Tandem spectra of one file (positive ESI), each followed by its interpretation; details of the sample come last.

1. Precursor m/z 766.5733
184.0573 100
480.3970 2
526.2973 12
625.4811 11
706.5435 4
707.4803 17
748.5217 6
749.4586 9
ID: Best ion formula, uncertain: C44H81NO7P+. A better scan would help confirm this. Eluted at 19.8 min.

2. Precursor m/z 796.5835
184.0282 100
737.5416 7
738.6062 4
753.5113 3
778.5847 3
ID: Best ion formula, uncertain: C45H83NO8P+. A better scan would help confirm this. Confidence 0.72. Eluted at 19.7 min.
Peak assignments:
  184.0282: C8H9O3P+•

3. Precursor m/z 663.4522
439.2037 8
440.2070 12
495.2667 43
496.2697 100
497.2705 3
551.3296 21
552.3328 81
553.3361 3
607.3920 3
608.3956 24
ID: [M+H]+ of C42H63O4P, probably Tris(2,4-di-tert-butylphenyl)phosphate, CC(C)(C)c1ccc(OP(=O)(Oc2ccc(C(C)(C)C)cc2C(C)(C)C)Oc2ccc(C(C)(C)C)cc2C(C)(C)C)c(C(C)(C)C)c1. Eluted at 21.0 min.

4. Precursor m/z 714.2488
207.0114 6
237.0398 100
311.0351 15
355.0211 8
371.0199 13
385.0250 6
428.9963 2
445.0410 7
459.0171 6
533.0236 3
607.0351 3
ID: Formula candidates: C34H40N3O14+ 0.13. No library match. Eluted at 21.3 min.

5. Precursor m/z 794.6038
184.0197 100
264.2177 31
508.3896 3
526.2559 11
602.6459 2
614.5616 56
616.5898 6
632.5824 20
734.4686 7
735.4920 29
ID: Best ion formula, uncertain: C46H85NO7P+. A better scan would help confirm this. Some main peaks are unassigned, so the spectrum may be mixed. Eluted at 21.4 min.

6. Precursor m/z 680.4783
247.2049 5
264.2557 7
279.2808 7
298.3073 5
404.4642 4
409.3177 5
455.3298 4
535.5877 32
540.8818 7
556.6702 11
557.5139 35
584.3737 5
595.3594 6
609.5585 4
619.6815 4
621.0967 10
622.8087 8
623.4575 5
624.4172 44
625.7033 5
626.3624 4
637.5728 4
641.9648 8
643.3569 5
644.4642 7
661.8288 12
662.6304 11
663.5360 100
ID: Best ion formula, uncertain: C42H67NO4P+. This ion alone may not settle the call. Eluted at 21.1 min.

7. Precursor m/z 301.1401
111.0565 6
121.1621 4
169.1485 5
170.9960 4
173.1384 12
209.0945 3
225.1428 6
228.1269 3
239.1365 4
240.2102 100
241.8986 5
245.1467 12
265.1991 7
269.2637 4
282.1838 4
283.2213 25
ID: Best ion formula, uncertain: C16H22NaO4+. A better scan would help confirm this. Eluted at 20.9 min.

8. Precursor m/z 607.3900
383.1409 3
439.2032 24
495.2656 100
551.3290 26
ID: Likely formula C38H55O4P ([M+H]+, ion C38H56O4P+). Confidence 0.88. Eluted at 21.1 min.
Peak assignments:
  439.2032: C26H32O4P+
  495.2656: C30H40O4P+
  551.3290: C34H48O4P+ (loss of C4H8)
Candidates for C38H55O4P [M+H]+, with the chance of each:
  CC(C)(C)c1ccc(OP(=O)(Oc2ccc(C(C)(C)C)cc2C(C)(C)C)Oc2ccc(C(C)(C)C)cc2C(C)(C)C)cc1 (in silico) (16%)
  (2-tert-butylphenyl) bis(2,4-ditert-butylphenyl) phosphate, CC(C)(C)c1ccc(OP(=O)(Oc2ccccc2C(C)(C)C)Oc2ccc(C(C)(C)C)cc2C(C)(C)C)c(C(C)(C)C)c1 (4%)
  not listed (80%)

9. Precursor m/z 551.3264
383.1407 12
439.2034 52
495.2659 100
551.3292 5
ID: Likely formula C34H47O4P ([M+H]+, ion C34H48O4P+). Confidence 0.75. Eluted at 21.1 min.
Peak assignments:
  383.1407: C22H24O4P+
  439.2034: C26H32O4P+
  495.2659: C30H40O4P+ (loss of C4H8)
  551.3292: precursor
Candidates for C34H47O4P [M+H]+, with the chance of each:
  bis(2,4-ditert-butylphenyl) phenyl phosphate, CC(C)(C)c1ccc(OP(=O)(Oc2ccccc2)Oc2ccc(C(C)(C)C)cc2C(C)(C)C)c(C(C)(C)C)c1 (28%)
  CC(C)(C)c1ccc(OP(=O)(Oc2ccc(C(C)(C)C)cc2)Oc2ccc(C(C)(C)C)cc2C(C)(C)C)cc1 (in silico) (3%)
  not listed (69%)

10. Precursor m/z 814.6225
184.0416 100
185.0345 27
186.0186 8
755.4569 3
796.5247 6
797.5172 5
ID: Best ion formula, uncertain: C46H87NO8P+. What was isolated is the M+2 isotope of that ion. Eluted at 21.3 min.

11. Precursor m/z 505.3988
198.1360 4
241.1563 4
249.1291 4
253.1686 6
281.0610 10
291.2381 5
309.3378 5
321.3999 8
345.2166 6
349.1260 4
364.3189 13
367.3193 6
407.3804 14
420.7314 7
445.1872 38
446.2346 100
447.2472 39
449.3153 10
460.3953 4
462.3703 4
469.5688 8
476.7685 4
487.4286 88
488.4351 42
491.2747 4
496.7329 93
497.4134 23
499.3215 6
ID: Best ion formula, uncertain: C30H53N2O4+. A better scan would help confirm this. Eluted at 20.5 min.

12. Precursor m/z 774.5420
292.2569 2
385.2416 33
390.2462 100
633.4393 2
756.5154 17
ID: Composition C45H77NO7P+; not identified further. A better scan would help confirm this. Confidence 0.98. Eluted at 19.8 min.

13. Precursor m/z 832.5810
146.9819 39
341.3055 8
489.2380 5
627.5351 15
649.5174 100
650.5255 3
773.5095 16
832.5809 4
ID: Tentatively the lipid PC 38:4 (C46H84NO8P, [M+Na]+). Confidence 0.50. Eluted at 20.6 min.
Peak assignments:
  146.9819: C2H5NaO4P+
  341.3055: C21H41O3+
  489.2380: C25H39NaO6P+
  627.5351: C41H71O4+
  773.5095: C43H75NaO8P+ (loss of C3H9N)
  832.5809: precursor

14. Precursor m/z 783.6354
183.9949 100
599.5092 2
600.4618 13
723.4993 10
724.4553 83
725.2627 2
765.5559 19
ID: Likely formula C45H87N2O6P ([M+H]+, ion C45H88N2O6P+). A better scan would help confirm this. Confidence 0.75. Eluted at 20.7 min.

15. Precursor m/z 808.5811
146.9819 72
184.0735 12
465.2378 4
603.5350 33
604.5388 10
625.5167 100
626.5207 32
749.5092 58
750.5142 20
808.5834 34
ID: Composition C44H84NNaO8P+; not identified further. Confidence 0.95. Eluted at 20.8 min.
Peak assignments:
  146.9819: C2H5NaO4P+
  603.5350: C39H71O4+
  749.5092: C41H75NaO8P+ (loss of C3H9N)
  808.5834: precursor

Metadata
Source: Homo sapiens
MS platform: LTQ Velos ETD
Clinical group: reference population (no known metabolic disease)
Method: lipidomics LC-MS/MS positive mode
Material: cerebrospinal fluid
Study: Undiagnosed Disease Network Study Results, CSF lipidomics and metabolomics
